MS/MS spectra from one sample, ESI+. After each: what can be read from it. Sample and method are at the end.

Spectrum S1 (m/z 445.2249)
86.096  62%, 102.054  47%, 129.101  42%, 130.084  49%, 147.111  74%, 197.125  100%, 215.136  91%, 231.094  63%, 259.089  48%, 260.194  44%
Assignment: Low-mass fragments fit 86.096 C5H12N+. Commonly read as 86.096 (leucine or isoleucine immonium), though other structures fit. RT 3.2 min.

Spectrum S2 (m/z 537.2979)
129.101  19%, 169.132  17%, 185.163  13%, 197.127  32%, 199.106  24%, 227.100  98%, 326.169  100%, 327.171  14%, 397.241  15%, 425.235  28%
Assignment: No annotation. RT 3.4 min.

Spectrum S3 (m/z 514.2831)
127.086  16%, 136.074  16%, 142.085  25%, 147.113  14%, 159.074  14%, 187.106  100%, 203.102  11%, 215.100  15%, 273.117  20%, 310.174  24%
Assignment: No annotation. RT 3.3 min.

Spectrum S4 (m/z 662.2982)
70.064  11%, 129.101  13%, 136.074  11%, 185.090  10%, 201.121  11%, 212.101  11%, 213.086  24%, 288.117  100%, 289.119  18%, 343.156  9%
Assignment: Low-mass fragments fit 70.064 C4H8N+. RT 3.5 min.

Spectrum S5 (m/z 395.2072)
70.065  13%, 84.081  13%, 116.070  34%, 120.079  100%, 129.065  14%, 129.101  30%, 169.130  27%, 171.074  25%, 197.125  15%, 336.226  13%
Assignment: Low-mass fragments fit 129.065 C5H9N2O2+, 116.070 C5H10NO2+, 84.081 C5H10N+, 70.065 C4H8N+. RT 3.1 min.

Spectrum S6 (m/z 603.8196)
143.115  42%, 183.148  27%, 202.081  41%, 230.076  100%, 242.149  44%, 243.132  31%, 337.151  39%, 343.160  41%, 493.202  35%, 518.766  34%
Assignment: Not annotated. RT 3.6 min.

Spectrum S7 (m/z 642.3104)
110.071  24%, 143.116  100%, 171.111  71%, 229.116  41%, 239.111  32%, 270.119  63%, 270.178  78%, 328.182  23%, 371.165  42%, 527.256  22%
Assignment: Ion formula probably C30H45N5NaO9+. This ion alone may not settle the call. Confidence 0.58. RT 3.5 min.
Peak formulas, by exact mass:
  110.071 = C5H8N3+
  171.111 = C6H16N2NaO2+
  229.116 = C8H18N2NaO4+

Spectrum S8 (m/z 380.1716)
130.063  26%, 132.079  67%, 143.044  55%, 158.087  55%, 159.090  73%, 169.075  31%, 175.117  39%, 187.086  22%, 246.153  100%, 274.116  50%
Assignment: Ion formula probably C19H26NO7+. This spectrum alone may not be enough to confirm it. RT 3.1 min.

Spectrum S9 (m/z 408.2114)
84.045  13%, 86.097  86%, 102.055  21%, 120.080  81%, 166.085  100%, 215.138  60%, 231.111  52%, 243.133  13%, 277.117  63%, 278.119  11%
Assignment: Ion C20H30N3O6+, likely [M+H]+ of C20H29N3O6; structure open. Confidence 1.00. RT 3.7 min.
Ranked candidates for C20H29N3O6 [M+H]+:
  Ile-Glu-Phe, CCC(C)C(N)C(=O)NC(CCC(=O)O)C(=O)NC(Cc1ccccc1)C(=O)O 0.17
  Leu-Glu-Phe, CC(C)CC(N)C(=O)NC(CCC(=O)O)C(=O)NC(Cc1ccccc1)C(=O)O 0.13
  none of these 0.70
Peak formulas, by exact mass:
  84.045 = C4H6NO+
  86.097 = C5H12N+
  102.055 = C4H8NO2+
  120.080 = C8H10N+
  166.085 = C9H12NO2+
  215.138 = C10H19N2O3+ (loss of C10H11NO3)
  231.111 = C13H15N2O2+ (loss of C7H15NO4)
  243.133 = C11H19N2O4+ (loss of C9H11NO2)
  277.117 = C14H17N2O4+ (loss of C6H13NO2)

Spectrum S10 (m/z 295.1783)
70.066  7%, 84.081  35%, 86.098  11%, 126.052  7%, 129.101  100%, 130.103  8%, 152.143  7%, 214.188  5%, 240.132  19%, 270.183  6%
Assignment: Low-mass fragments fit 152.143 C10H18N+, 84.081 C5H10N+, 70.066 C4H8N+. Commonly read as 84.081 (lysine or pipecolate immonium), though other structures fit. RT 3.1 min.

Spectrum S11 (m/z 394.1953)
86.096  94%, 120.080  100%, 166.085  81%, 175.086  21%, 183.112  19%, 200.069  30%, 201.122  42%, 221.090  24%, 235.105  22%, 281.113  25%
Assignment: Ion C19H28N3O6+, likely [M+H]+ of C19H27N3O6; structure open. Confidence 0.98. RT 3.6 min.
Ranked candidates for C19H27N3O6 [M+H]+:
  Leu-Asp-Phe, CC(C)CC(N)C(=O)NC(CC(=O)O)C(=O)NC(Cc1ccccc1)C(=O)O 0.30
  Ile-Asp-Phe, CCC(C)C(N)C(=O)NC(CC(=O)O)C(=O)NC(Cc1ccccc1)C(=O)O 0.04
  none of these 0.66
Peak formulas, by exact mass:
  86.096 = C5H12N+
  120.080 = C8H10N+
  166.085 = C9H12NO2+
  175.086 = C10H11N2O+
  183.112 = C9H15N2O2+
  200.069 = C9H12O5+•
  201.122 = C9H17N2O3+ (loss of C10H11NO3)
  281.113 = C13H17N2O5+ (loss of C6H11NO)

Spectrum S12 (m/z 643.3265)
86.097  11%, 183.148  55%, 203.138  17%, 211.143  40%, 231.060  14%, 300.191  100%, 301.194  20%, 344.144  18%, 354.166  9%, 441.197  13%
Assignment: Low-mass fragments fit 86.097 C5H12N+. RT 3.8 min.

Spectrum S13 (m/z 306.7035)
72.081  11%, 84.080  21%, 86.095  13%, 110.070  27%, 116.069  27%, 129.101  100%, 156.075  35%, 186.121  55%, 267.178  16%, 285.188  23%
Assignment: Low-mass fragments fit 84.080 C5H10N+, 72.081 C4H10N+. Commonly read as 84.080 (lysine or pipecolate immonium), though other structures fit. RT 3.2 min.

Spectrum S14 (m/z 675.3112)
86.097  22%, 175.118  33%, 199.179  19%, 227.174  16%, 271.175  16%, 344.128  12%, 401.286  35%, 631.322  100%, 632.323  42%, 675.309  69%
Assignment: Precursor loses CO2 to 631.322. Low-mass fragments fit 86.097 C5H12N+. Commonly read as 86.097 (leucine or isoleucine immonium), though other structures fit. RT 3.8 min.

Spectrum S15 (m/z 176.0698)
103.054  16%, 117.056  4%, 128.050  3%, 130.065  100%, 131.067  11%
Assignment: Tentatively Indole-3-acetic acid, O=C(O)Cc1c[nH]c2ccccc12 (C10H9NO2, [M+H]+). Confidence 0.55. RT 3.8 min.
Ranked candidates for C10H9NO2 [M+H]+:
  Indole-3-acetic acid, O=C(O)Cc1c[nH]c2ccccc12 0.55
  none of these 0.45
Peak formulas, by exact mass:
  103.054 = C8H7+ (loss of C2H3NO2)
  130.065 = C9H8N+ (loss of CH2O2)

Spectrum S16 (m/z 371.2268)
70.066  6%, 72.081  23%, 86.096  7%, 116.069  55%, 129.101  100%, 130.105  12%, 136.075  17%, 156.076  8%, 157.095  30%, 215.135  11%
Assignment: Low-mass fragments fit 116.069 C5H10NO2+, 86.096 C5H12N+, 72.081 C4H10N+. RT 3.1 min.

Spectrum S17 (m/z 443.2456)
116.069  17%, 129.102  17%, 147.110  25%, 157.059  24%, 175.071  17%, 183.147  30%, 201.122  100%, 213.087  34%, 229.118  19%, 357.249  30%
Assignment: Unassigned. RT 3.4 min.

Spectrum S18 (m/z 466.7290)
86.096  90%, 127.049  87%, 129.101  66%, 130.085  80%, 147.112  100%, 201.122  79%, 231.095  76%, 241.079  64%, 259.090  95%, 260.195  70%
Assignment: Low-mass fragments fit 147.112 C6H15N2O2+, 86.096 C5H12N+. Commonly read as 86.096 (leucine or isoleucine immonium), though other structures fit. RT 3.4 min.

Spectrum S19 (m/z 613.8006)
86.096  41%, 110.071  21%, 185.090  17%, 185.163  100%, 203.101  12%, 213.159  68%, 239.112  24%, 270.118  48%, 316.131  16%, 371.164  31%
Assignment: Low-mass fragments fit 86.096 C5H12N+. Commonly read as 86.096 (leucine or isoleucine immonium), though other structures fit. RT 3.3 min.

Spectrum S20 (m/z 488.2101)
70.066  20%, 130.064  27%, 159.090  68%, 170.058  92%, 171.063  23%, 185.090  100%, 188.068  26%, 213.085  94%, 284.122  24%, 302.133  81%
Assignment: Low-mass fragments fit 70.066 C4H8N+. Commonly read as 70.066 (proline immonium), though other structures fit. RT 3.4 min.

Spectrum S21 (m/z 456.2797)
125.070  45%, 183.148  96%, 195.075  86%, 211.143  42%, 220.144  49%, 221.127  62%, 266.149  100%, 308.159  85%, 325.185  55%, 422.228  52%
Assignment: Ion formula probably C21H38N5O6+. A better scan would help confirm this. Confidence 0.65. RT 3.7 min.
Peak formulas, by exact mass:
  125.070 = C6H9N2O+
  211.143 = C11H19N2O2+
  220.144 = C12H18N3O+
  266.149 = C13H20N3O3+ (loss of C8H18N2O3)
  308.159 = C15H22N3O4+ (loss of C6H16N2O2)
  325.185 = C15H25N4O4+ (loss of C6H13NO2)

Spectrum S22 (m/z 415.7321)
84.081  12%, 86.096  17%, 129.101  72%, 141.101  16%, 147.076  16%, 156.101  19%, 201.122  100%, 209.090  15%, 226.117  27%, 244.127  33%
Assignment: Low-mass fragments fit 147.076 C5H11N2O3+, 86.096 C5H12N+, 84.081 C5H10N+. Commonly read as 86.096 (leucine or isoleucine immonium), though other structures fit. RT 3.5 min.

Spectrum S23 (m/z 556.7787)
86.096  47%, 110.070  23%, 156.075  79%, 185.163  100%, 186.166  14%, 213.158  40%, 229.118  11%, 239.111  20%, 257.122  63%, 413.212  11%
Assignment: Low-mass fragments fit 110.070 C5H8N3+, 86.096 C5H12N+. Commonly read as 110.070 (histidine immonium), 86.096 (leucine or isoleucine immonium), though other structures fit. RT 3.4 min.

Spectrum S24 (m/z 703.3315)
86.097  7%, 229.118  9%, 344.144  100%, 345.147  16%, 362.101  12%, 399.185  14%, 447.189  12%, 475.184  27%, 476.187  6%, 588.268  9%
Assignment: Ion C30H51N6O11S+, likely [M+H]+ of C30H50N6O11S; structure open. Confidence 0.81. RT 3.9 min.
Peak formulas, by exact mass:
  86.097 = C5H12N+

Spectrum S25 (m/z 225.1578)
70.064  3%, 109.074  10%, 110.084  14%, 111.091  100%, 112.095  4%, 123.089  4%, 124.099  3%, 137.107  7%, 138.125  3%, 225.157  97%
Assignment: Low-mass fragments fit 137.107 C8H13N2+, 111.091 C6H11N2+. RT 3.4 min.

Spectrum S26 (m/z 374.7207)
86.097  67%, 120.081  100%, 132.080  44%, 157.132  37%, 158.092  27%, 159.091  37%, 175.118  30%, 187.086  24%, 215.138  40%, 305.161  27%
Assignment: Low-mass fragments fit 159.091 C10H11N2+, 132.080 C9H10N+, 120.081 C8H10N+, 86.097 C5H12N+. Commonly read as 159.091 (tryptophan immonium), 120.081 (phenylalanine immonium), 86.097 (leucine or isoleucine immonium), though other structures fit. RT 4.0 min.

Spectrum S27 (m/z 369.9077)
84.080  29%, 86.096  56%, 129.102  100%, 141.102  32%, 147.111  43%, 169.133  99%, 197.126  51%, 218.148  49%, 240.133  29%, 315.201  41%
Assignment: Low-mass fragments fit 86.096 C5H12N+, 84.080 C5H10N+. Commonly read as 86.096 (leucine or isoleucine immonium), 84.080 (lysine or pipecolate immonium), though other structures fit. RT 3.6 min.

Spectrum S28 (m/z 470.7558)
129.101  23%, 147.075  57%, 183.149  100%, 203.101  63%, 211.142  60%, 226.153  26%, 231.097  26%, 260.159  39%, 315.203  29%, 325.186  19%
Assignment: Low-mass fragments fit 147.075 C5H11N2O3+. RT 3.0 min.

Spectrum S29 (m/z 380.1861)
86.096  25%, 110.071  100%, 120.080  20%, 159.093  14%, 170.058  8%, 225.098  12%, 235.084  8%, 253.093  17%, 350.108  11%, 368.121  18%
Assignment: Low-mass fragments fit 120.080 C8H10N+, 86.096 C5H12N+. Commonly read as 120.080 (phenylalanine immonium), 86.096 (leucine or isoleucine immonium), though other structures fit. RT 3.8 min.

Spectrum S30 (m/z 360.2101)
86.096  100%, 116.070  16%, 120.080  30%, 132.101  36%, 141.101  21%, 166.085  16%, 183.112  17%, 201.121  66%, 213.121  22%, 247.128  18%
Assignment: Ion formula probably C16H30N3O6+. A better scan would help confirm this. Confidence 0.67. RT 3.5 min.
Ranked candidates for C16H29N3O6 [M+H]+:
  Ile-Asp-Ile, CCC(C)C(N)C(=O)NC(CC(=O)O)C(=O)NC(C(=O)O)C(C)CC 0.08
  Leu-Asp-Ile, CCC(C)C(NC(=O)C(CC(=O)O)NC(=O)C(N)CC(C)C)C(=O)O 0.05
  Ile-Asp-Leu, CCC(C)C(N)C(=O)NC(CC(=O)O)C(=O)NC(CC(C)C)C(=O)O 0.04
  Leu-Asp-Leu, CC(C)CC(N)C(=O)NC(CC(=O)O)C(=O)NC(CC(C)C)C(=O)O 0.03
  none of these 0.80
Peak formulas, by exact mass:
  86.096 = C5H12N+
  116.070 = C5H10NO2+
  120.080 = C8H10N+
  132.101 = C6H14NO2+
  141.101 = C7H13N2O+
  166.085 = C9H12NO2+ (loss of C7H18N2O4)
  183.112 = C9H15N2O2+ (loss of C7H15NO4)
  247.128 = C10H19N2O5+ (loss of C6H11NO)

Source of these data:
Source given for the study: food metagenome
Acquired on: maXis
Extract: ethanol-water (19:1)
Material: ground meat
Strain: conventional ground beef
Method: C18 RP-UHPLC, positive ESI, maXis Impact
Title: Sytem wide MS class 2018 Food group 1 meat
